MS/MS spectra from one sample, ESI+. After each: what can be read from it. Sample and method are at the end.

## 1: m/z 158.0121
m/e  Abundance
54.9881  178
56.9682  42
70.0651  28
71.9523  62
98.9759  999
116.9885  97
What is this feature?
Reads as inorganic or metal-containing ion. Retention 1.3 min.

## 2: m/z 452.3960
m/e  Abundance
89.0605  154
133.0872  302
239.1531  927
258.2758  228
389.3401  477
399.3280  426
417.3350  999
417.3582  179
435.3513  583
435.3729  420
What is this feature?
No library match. No formula scored well. Losses from the precursor: NH3 to 435.3729, H2O + NH3 to 417.3582. Small ions: 89.0605 C4H9O2+. Retention 2.0 min.

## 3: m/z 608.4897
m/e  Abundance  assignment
277.2159  108  C18H29O2+
279.2324  143  C18H31O2+
435.3460  58  C27H47O4+ (loss of C9H19NO2)
459.3457  53
461.3702  44
537.4325  75  C36H57O3+ (loss of H9NO3)
555.4404  422  C36H59O4+ (loss of 2 H2O + NH3)
573.4501  999  C36H61O5+ (loss of H2O + NH3)
591.4597  642  C36H63O6+ (loss of NH3)
608.4827  335  C36H66NO6+ (precursor)
Annotation?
Best ion formula, uncertain: C36H66NO6+. This scan alone may not settle the call. Retention 1.6 min.

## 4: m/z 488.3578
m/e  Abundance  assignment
121.0631  44
133.0862  86
147.0793  31
233.1880  60
277.2136  125
321.2452  31
359.2064  240  C18H31O7+ (loss of C8H19N)
417.3668  61
471.3316  657  C26H47O7+ (loss of NH3)
488.3577  999  C26H50NO7+ (precursor)
Annotation?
Likely CC(C)(C)CC(C)(C)c1ccc(OCCOCCOCCOCCOCCOCCO)cc1 (C26H46O7, [M+NH4]+). Likely class: Benzene and substituted derivatives. Retention 1.2 min.
Chance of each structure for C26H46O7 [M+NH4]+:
CC(C)(C)CC(C)(C)c1ccc(OCCOCCOCCOCCOCCOCCO)cc1 (78%)
not listed (22%)

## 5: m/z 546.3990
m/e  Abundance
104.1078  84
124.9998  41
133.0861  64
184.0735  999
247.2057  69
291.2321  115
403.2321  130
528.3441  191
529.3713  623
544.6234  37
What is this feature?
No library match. No formula scored well. Losses from the precursor: NH3 to 529.3713. Small ions: 104.1078 C5H14NO+. Retention 1.5 min.

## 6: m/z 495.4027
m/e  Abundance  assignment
195.0336  140
307.2682  113
317.2452  115
335.2616  118
393.3752  200  C26H49O2+ (loss of C4H6O3)
423.3643  149  C30H47O+ (loss of H8O4)
441.3716  786  C30H49O2+ (loss of 3 H2O)
459.3850  483  C30H51O3+ (loss of 2 H2O)
477.3867  909
495.4012  999  C30H55O5+ (precursor)
Which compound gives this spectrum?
Best ion formula, uncertain: C30H55O5+. This scan alone may not settle the call. Retention 1.9 min.

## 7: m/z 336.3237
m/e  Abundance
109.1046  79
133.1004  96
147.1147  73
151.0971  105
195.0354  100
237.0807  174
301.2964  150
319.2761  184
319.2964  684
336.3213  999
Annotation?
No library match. No formula scored well. Losses from the precursor: NH3 to 319.2964. Retention 2.0 min.

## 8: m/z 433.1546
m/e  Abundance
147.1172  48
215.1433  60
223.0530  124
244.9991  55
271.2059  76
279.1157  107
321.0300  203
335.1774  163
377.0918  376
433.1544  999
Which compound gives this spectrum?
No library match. No formula scored well. Losses from the precursor: C4H8 to 377.0918, H3PO4 to 335.1774. Small ions: 147.1172 C11H15+. Retention 2.2 min.

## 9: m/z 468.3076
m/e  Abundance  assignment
104.1071  51  C5H14NO+
184.0713  225
274.2744  801  C16H36NO2+ (loss of C6H11O5P)
387.3174  58
397.3170  60
415.3098  71
433.3395  60
450.2919  94
451.3600  68
468.3085  999  C22H47NO7P+ (precursor)
Identity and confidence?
Composition C22H47NO7P+; not identified further. Likely class: Glycerophospholipids. This scan alone may not settle the call. Retention 1.2 min.

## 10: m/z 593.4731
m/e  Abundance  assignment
278.2223  378
279.2314  544  C18H31O2+
280.2421  193
464.3782  175
534.2620  265
557.4349  312
557.4692  295
558.4620  999
575.4664  514  C36H63O5+ (loss of H2O)
593.4800  886  C36H65O6+ (precursor)
Which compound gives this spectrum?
Best ion formula, uncertain: C36H65O6+. This scan alone may not settle the call. Retention 1.7 min.

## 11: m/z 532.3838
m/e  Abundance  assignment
121.0635  19
133.0863  40
165.0915  22  C10H13O2+
177.1103  25
233.1922  27  C16H25O+
277.2162  59  C18H29O2+
403.2309  112  C20H35O8+ (loss of C8H19N)
473.2025  20
515.3597  308  C28H51O8+ (loss of NH3)
532.3805  999  C28H54NO8+ (precursor)
Which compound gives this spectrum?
Likely CC(C)(C)CC(C)(C)c1ccc(OCCOCCOCCOCCOCCOCCOCCO)cc1 (C28H50O8, [M+NH4]+). Likely class: Benzene and substituted derivatives. Retention 1.2 min.
Chance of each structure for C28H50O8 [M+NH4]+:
CC(C)(C)CC(C)(C)c1ccc(OCCOCCOCCOCCOCCOCCOCCO)cc1 (73%)
CCCCCC(C)(C)c1ccc(OCCOCCOCCOCCOCCOCCOCCO)cc1 (3%)
not listed (24%)

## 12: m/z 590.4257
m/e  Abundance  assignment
89.0603  23
133.0872  35
247.2034  38
291.2333  73  C19H31O2+
335.2617  22
447.2552  55
529.3748  21  C29H53O8+ (loss of C2H7NO)
531.2491  68
573.3983  275  C31H57O9+ (loss of NH3)
590.4250  999  C31H60NO9+ (precursor)
Annotation?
Tentatively CCCCCCCCCc1ccc(OCCOCCOCCOCCOCCOCCOCCOCCO)cc1 or a related isomer (C31H56O9, [M+NH4]+). Likely class: Phenol ethers. Retention 1.4 min.
Chance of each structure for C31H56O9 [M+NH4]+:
CCCCCCCCCc1ccc(OCCOCCOCCOCCOCCOCCOCCOCCO)cc1 (43%)
CCCCCCC(C)(C)c1ccc(OCCOCCOCCOCCOCCOCCOCCOCCO)cc1 (11%)
CCCCC(CCCC)c1ccc(OCCOCCOCCOCCOCCOCCOCCOCCO)cc1 (4%)
CCC(C)CCC(CC)c1ccc(OCCOCCOCCOCCOCCOCCOCCOCCO)cc1 (4%)
not listed (38%)

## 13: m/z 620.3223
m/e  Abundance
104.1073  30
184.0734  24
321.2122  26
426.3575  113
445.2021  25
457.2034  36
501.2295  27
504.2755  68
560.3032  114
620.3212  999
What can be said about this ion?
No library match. No formula scored well. Losses from the precursor: C2H4O2 to 560.3032. Small ions: 104.1073 C5H14NO+. Retention 1.8 min.

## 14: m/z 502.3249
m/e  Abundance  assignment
86.0993  23
104.1078  30  C5H14NO+
339.2869  19  C19H40NaO3+ (loss of C5H10NO3P)
401.2027  21
441.2424  41
443.0398  14
443.2541  426  C21H41NaO6P+ (loss of C3H9N)
459.2459  136
459.2711  14
502.3258  999  C24H50NNaO6P+ (precursor)
Annotation?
Probably LPC O-16:1, C24H50NO6P, as [M+Na]+. Retention 2.0 min.

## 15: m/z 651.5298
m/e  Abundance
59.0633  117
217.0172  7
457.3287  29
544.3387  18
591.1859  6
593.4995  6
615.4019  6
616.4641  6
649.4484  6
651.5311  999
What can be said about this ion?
Best ion formula, uncertain: C38H71N2O6+. This ion alone may not settle the call. Retention 1.8 min.

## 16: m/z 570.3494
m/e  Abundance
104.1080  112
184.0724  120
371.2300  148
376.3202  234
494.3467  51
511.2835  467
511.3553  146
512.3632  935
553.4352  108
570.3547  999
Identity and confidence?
Composition C28H54NNaO7P+; not identified further. Retention 2.1 min.

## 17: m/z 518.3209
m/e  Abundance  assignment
86.0980  12
146.9815  110  C2H5NaO4P+
257.2444  9
313.2734  148  C19H37O3+
459.2468  370  C21H41NaO7P+ (loss of C3H9N)
516.6662  7
518.3209  999  C24H50NNaO7P+ (precursor)
What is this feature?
A weak lead: LPC 16:0, C24H50NO7P, [M+Na]+. Retention 1.5 min.

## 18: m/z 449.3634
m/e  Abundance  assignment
59.0644  79
116.9698  87
195.0394  176
255.0013  84
389.2062  155
389.3369  83
403.3598  258  C27H47O2+ (loss of CH2O2)
413.3418  414  C28H45O2+ (loss of 2 H2O)
431.3526  276  C28H47O3+ (loss of H2O)
449.3645  999  C28H49O4+ (precursor)
Best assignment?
Best ion formula, uncertain: C28H49O4+. Retention 2.1 min.

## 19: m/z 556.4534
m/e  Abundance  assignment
184.0737  53
379.2825  55
391.3555  99  C26H47O2+ (loss of C6H15NO4)
467.3885  55  C32H51O2+ (loss of H11NO4)
485.4011  69  C32H53O3+ (loss of H9NO3)
497.3458  90
498.3446  553
503.4064  341  C32H55O4+ (loss of 2 H2O + NH3)
521.4197  999  C32H57O5+ (loss of H2O + NH3)
539.4273  334  C32H59O6+ (loss of NH3)
What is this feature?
Best ion formula, uncertain: C32H62NO6+. Retention 1.6 min.
Chance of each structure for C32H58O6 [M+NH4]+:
13,20-dioxodotriacontanedioic acid, O=C(O)CCCCCCCCCCCC(=O)CCCCCCC(=O)CCCCCCCCCCCC(=O)O (34%)
not listed (66%)

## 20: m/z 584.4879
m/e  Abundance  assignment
251.2004  169  C16H27O2+
279.2336  185  C18H31O2+
297.2423  156  C18H33O3+
315.2539  188  C18H35O4+
375.3565  115
391.3522  135
531.4196  138
531.4427  334  C34H59O4+ (loss of 2 H2O + NH3)
549.4525  999  C34H61O5+ (loss of H2O + NH3)
567.4630  626  C34H63O6+ (loss of NH3)
Best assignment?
Best ion formula, uncertain: C34H66NO6+. Retention 2.0 min.
Chance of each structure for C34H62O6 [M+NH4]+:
murisolinone, CCCCCCCCCCCC(O)C1CCC(C(O)CCCCCCCCCCC2CC(CC(C)=O)C(=O)O2)O1 (40%)
not listed (60%)

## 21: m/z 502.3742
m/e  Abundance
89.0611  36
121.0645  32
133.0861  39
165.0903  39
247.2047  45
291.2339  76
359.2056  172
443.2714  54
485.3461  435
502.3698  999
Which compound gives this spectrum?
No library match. No formula scored well. Small ions: 89.0611 C4H9O2+. Retention 1.6 min.

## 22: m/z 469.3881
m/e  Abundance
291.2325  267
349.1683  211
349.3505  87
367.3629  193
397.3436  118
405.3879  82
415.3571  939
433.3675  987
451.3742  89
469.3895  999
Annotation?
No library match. No formula scored well. Losses from the precursor: 2 H2O to 433.3675, 3 H2O to 415.3571. Retention 1.5 min.

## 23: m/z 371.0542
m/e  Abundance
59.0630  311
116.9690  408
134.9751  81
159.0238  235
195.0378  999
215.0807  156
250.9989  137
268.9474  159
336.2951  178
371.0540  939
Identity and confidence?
Reads as metal adduct ion. This scan alone may not settle the call. Retention 1.3 min.

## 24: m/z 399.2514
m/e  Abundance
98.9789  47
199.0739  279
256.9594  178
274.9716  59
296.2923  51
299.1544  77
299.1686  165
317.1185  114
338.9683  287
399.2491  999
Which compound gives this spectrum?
Best ion formula, uncertain: C18H40O7P+. This scan alone may not settle the call. Retention 1.2 min.

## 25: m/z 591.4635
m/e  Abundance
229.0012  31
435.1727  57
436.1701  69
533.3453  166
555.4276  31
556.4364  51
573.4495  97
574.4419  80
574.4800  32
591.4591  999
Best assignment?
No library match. No formula scored well. Losses from the precursor: NH3 to 574.4419. Retention 2.0 min.

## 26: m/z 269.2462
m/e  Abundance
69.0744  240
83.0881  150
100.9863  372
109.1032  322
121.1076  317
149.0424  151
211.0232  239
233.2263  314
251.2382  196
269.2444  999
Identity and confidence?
Best ion formula, uncertain: C17H33O2+. This scan alone may not settle the call. Retention 1.2 min.

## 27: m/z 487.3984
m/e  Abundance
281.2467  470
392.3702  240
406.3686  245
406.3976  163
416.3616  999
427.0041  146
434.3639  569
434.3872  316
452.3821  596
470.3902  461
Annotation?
Best ion formula, uncertain: C28H55O6+. This scan alone may not settle the call. Retention 1.2 min.

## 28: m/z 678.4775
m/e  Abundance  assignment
133.0853  23  C6H13O3+
177.1120  15  C8H17O4+
247.2068  21  C17H27O+
291.2321  48  C19H31O2+
335.2587  11  C21H35O3+
535.3181  16
558.2853  19
618.3104  108
661.4515  181  C35H65O11+ (loss of NH3)
678.4782  999  C35H68NO11+ (precursor)
Which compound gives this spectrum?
Tentatively CCCCCCCCCc1ccc(OCCOCCOCCOCCOCCOCCOCCOCCOCCOCCO)cc1 or a related isomer (C35H64O11, [M+NH4]+). Retention 1.4 min.
Chance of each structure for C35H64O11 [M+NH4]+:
CCCCCCCCCc1ccc(OCCOCCOCCOCCOCCOCCOCCOCCOCCOCCO)cc1 (39%)
CCCCCCC(C)(C)c1ccc(OCCOCCOCCOCCOCCOCCOCCOCCOCCOCCO)cc1 (7%)
CC(C)CCCCCCc1ccc(OCCOCCOCCOCCOCCOCCOCCOCCOCCOCCO)cc1 (6%)
CC(C)C(C)CC(C)(C)c1ccc(OCCOCCOCCOCCOCCOCCOCCOCCOCCOCCO)cc1 (5%)
CCC(C)CCC(CC)c1ccc(OCCOCCOCCOCCOCCOCCOCCOCCOCCOCCO)cc1 (5%)
not listed (38%)

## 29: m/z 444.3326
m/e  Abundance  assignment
89.0614  57
121.0653  78  C8H9O+
133.0888  75
165.0912  119  C10H13O2+
209.1161  65  C12H17O3+
233.1907  54  C16H25O+
277.2176  59
315.1818  578  C16H27O6+ (loss of C8H19N)
427.3064  829  C24H43O6+ (loss of NH3)
444.3340  999  C24H46NO6+ (precursor)
Annotation?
Likely CC(C)(C)CC(C)(C)c1ccc(OCCOCCOCCOCCOCCO)cc1 (C24H42O6, [M+NH4]+). Likely class: Benzene and substituted derivatives. Retention 1.2 min.
Chance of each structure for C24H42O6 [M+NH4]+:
CC(C)(C)CC(C)(C)c1ccc(OCCOCCOCCOCCOCCO)cc1 (72%)
CCCCCC(C)(C)c1ccc(OCCOCCOCCOCCOCCO)cc1 (5%)
not listed (23%)

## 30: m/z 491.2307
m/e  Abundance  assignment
117.0110  50
147.0195  56  C5H8O3P+
165.0301  93  C5H10O4P+
183.0408  133
211.1288  52
229.0022  400  C5H11O6P2+
379.1091  55  C15H25O7P2+ (loss of C8H16)
417.1570  25
435.1697  999  C19H33O7P2+ (loss of C4H8)
491.2360  121  C23H41O7P2+ (precursor)
Which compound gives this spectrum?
Best ion formula, uncertain: C23H41O7P2+. Likely class: Benzene and substituted derivatives. Retention 2.0 min.

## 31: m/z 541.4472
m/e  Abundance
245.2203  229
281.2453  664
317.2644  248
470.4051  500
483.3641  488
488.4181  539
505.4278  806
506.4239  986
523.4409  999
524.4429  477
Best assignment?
Best ion formula, uncertain: C32H61O6+. This scan alone may not settle the call. Retention 2.0 min.

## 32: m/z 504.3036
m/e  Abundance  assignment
62.0634  20
157.0917  24
332.2924  32
363.2915  370  C23H39O3+ (loss of C2H8NO4P)
443.2520  14
445.2773  24
486.3006  148  C25H45NO6P+ (loss of H2O)
487.3233  28
487.3502  60
504.3066  999  C25H47NO7P+ (precursor)
Identity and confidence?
A weak lead: LPE 20:3, C25H46NO7P, [M+H]+. This scan alone may not settle the call. Retention 1.7 min.

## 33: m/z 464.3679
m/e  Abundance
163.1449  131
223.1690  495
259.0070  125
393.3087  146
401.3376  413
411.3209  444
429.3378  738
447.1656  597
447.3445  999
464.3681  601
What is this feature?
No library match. No formula scored well. Losses from the precursor: NH3 to 447.3445. Retention 1.6 min.

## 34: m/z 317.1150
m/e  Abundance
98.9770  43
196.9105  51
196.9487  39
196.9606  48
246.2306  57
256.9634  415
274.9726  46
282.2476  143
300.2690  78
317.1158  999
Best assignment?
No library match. No formula scored well. Retention 1.2 min.

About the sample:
Organism or sample type: Homo sapiens
Clinical group: healthy control
Material: fasted plasma
Method: positive mode QTOF
Project: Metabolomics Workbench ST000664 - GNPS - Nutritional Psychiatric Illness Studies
